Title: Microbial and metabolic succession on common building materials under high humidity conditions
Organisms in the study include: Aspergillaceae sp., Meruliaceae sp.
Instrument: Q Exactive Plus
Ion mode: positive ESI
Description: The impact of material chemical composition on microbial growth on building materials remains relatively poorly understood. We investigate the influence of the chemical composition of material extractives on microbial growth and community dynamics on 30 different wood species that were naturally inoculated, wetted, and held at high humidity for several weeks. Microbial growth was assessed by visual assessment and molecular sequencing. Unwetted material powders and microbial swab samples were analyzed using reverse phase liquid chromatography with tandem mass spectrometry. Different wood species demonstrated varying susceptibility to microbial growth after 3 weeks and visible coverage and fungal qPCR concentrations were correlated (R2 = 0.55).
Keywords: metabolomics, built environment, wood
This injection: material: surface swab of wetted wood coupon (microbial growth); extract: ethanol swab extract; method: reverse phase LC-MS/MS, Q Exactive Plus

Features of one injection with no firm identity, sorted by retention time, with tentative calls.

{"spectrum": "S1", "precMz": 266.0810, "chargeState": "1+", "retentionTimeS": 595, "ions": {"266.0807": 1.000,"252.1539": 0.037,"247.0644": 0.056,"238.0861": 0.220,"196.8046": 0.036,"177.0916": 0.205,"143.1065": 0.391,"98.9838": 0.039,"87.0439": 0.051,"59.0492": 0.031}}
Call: Losses from the precursor: CO to 238.0861. By mass alone: 87.0439 C4H7O2+, 59.0492 C3H7O+.

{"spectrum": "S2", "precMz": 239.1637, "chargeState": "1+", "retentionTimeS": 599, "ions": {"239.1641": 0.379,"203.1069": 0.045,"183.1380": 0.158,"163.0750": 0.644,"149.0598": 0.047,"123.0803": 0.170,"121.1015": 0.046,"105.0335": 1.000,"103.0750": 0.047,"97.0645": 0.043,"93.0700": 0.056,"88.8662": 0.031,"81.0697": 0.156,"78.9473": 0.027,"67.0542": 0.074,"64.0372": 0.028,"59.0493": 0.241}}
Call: Likely formula C14H22O3 ([M+H]+, ion C14H23O3+).
Annotated peaks: m/z 239.1641 C14H23O3+ (precursor); m/z 183.1380 C11H19O2+ (loss of C3H4O); m/z 123.0803 C8H11O+ (loss of C6H12O2); m/z 121.1015 C9H13+ (loss of C5H10O3); m/z 105.0335 C7H5O+ (loss of C7H18O2); m/z 103.0750 C5H11O2+ (loss of C9H12O); m/z 97.0645 C6H9O+ (loss of C8H14O2); m/z 93.0700 C7H9+ (loss of C7H14O3); m/z 81.0697 C6H9+ (loss of C8H14O3); m/z 67.0542 C5H7+ (loss of C9H16O3); m/z 59.0493 C3H7O+ (loss of C11H16O2)

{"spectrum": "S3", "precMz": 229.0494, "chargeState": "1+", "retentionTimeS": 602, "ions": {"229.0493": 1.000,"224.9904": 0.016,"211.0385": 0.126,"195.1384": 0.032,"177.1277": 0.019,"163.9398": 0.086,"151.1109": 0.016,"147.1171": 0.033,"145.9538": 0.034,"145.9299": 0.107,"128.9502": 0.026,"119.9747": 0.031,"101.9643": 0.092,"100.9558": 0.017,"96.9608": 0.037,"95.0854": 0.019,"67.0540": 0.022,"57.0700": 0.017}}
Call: Ion formula probably C13H9O4+.

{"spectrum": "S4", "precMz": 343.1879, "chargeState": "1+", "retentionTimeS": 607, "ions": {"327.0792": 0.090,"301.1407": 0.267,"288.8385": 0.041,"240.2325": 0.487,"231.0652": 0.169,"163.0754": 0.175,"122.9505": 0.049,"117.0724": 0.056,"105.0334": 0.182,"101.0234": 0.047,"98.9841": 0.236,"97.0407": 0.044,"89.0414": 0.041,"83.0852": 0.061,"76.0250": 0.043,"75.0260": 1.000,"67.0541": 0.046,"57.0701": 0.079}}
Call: Ion formula probably C19H28NaO4+. This ion alone may not settle the call. Some main peaks are unassigned, so the spectrum may be mixed.

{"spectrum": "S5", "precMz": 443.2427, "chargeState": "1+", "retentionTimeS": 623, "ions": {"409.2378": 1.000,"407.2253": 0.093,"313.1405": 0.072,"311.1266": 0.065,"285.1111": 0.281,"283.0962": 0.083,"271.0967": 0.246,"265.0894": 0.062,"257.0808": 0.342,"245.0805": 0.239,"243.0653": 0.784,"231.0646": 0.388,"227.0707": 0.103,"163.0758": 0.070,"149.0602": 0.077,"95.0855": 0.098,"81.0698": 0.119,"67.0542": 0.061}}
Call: Likely formula C26H34O6 ([M+H]+, ion C26H35O6+).
Annotated peaks: m/z 311.1266 C19H19O4+ (loss of C7H16O2); m/z 285.1111 C17H17O4+ (loss of C9H18O2); m/z 283.0962 C17H15O4+ (loss of C9H20O2); m/z 271.0967 C16H15O4+ (loss of C10H20O2); m/z 257.0808 C15H13O4+ (loss of C11H22O2); m/z 245.0805 C14H13O4+ (loss of C12H22O2); m/z 243.0653 C14H11O4+; m/z 231.0646 C13H11O4+; m/z 227.0707 C14H11O3+; m/z 163.0758 C10H11O2+; m/z 149.0602 C9H9O2+; m/z 95.0855 C7H11+; m/z 81.0698 C6H9+; m/z 67.0542 C5H7+

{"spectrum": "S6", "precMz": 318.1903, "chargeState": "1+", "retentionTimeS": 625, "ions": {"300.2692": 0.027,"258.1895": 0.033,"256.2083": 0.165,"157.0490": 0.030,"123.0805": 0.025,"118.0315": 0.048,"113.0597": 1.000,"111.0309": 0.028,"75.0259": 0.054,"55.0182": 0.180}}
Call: Ion formula probably C15H28NO6+.
Annotated peaks: m/z 113.0597 C6H9O2+; m/z 55.0182 C3H3O+
Structure candidates for C15H24O6 [M+NH4]+, most likely first: 2-[2-(2-prop-2-enoyloxypropoxy)propoxy]propyl prop-2-enoate, C=CC(=O)OCC(C)OCC(C)OCC(C)OC(=O)C=C (24%); C=CC(=O)OCC(C)OCC(C)OC(C)COC(=O)C=C (19%); C=CC(=O)OC(C)COCC(C)OCC(C)OC(=O)C=C (3%); other (54%)

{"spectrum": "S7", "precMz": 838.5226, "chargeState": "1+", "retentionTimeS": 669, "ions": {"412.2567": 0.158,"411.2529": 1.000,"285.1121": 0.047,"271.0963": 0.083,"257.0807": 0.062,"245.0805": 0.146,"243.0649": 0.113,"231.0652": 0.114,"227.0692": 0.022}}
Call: Likely formula C26H34O4 ([2M+NH4]+, ion C52H72NO8+). This ion alone may not settle the call.
Annotated peaks: m/z 411.2529 C26H35O4+; m/z 285.1121 C17H17O4+; m/z 271.0963 C16H15O4+; m/z 257.0807 C15H13O4+; m/z 245.0805 C14H13O4+; m/z 243.0649 C14H11O4+; m/z 231.0652 C13H11O4+

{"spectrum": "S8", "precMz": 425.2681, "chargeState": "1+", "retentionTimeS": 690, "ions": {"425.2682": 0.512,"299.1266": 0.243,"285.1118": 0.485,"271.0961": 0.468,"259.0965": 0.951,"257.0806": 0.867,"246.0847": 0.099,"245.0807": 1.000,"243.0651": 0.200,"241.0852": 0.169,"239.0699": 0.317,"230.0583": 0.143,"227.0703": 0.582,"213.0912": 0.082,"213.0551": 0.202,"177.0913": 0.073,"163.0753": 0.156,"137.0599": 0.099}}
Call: Tentatively COc1cc(O)cc2c1-c1c(O)cc(cc1O)CCCCCCCC=CCCCCC2 or a related isomer (C27H36O4, [M+H]+).
Annotated peaks: m/z 425.2682 C27H37O4+ (precursor); m/z 299.1266 C18H19O4+ (loss of C9H18); m/z 285.1118 C17H17O4+ (loss of C10H20); m/z 271.0961 C16H15O4+ (loss of C11H22); m/z 259.0965 C15H15O4+ (loss of C12H22); m/z 257.0806 C15H13O4+ (loss of C12H24); m/z 245.0807 C14H13O4+ (loss of C13H24); m/z 243.0651 C14H11O4+ (loss of C13H26); m/z 241.0852 C15H13O3+ (loss of C12H24O); m/z 239.0699 C15H11O3+ (loss of C12H26O); m/z 230.0583 C13H10O4+•; m/z 227.0703 C14H11O3+ (loss of C13H26O); m/z 213.0912 C14H13O2+; m/z 213.0551 C13H9O3+; m/z 177.0913 C11H13O2+; m/z 163.0753 C10H11O2+; m/z 137.0599 C8H9O2+
Structure candidates for C27H36O4 [M+H]+, most likely first: COc1cc(O)cc2c1-c1c(O)cc(cc1O)CCCCCCCC=CCCCCC2 (27%); other (73%)

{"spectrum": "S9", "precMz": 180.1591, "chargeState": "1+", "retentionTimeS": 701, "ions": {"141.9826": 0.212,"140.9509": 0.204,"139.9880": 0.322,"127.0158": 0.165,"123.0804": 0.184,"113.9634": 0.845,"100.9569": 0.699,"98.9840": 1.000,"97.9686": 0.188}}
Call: Ion formula probably C8H22NO3+. This ion alone may not settle the call. Some main peaks are unassigned, so the spectrum may be mixed.

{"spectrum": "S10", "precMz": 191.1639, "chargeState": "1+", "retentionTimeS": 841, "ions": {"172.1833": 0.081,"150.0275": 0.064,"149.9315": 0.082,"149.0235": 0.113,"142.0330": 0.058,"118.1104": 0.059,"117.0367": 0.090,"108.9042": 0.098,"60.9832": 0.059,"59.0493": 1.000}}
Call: Likely formula C10H22O3 ([M+H]+, ion C10H23O3+). Likely class: Organooxygen compounds. A better scan would help confirm this.
Annotated peaks: m/z 59.0493 C3H7O+ (loss of C7H16O2)

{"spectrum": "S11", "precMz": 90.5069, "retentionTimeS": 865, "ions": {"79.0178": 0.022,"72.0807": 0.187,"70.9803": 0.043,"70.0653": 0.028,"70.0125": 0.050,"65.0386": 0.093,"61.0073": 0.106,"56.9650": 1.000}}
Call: Not annotated.
